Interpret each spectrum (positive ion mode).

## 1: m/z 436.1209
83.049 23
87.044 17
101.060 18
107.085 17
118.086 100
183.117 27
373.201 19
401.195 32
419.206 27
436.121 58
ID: Fragments with one fitting formula: 118.086 C5H12NO2+, 107.085 C8H11+, 101.060 C5H9O2+, 87.044 C4H7O2+, 83.049 C5H7O+. Retention time: 502 s.

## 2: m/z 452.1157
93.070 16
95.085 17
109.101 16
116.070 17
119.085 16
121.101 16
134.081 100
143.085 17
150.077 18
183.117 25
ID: Formula candidates: C19H23ClN5O4S+ (score 0.20, explains 91%). Fragments with one fitting formula: 150.077 C6H8N5+, 143.085 C11H11+, 134.081 C5H12NO3+, 119.085 C9H11+, 116.070 C5H10NO2+, 109.101 C8H13+, 95.085 C7H11+, 93.070 C7H9+. Retention time: 503 s.

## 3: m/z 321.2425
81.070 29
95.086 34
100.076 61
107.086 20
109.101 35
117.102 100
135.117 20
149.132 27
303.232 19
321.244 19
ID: Assigned ions: 149.132 C11H17+, 135.117 C10H15+, 109.101 C8H13+, 107.086 C8H11+, 95.086 C7H11+, 81.070 C6H9+. C20H33O3+; most likely C20H32O3 as [M+H]+. No structure assigned. Retention time: 503 s.

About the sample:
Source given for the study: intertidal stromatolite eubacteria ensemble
Instrument: Q Exactive
Sample: material: pool water (dissolved organic matter); method: C18 reverse phase, positive ESI, Q Exactive; site: S8; extract: methanol (100%); setting: stromatolite barrage pool
Dataset: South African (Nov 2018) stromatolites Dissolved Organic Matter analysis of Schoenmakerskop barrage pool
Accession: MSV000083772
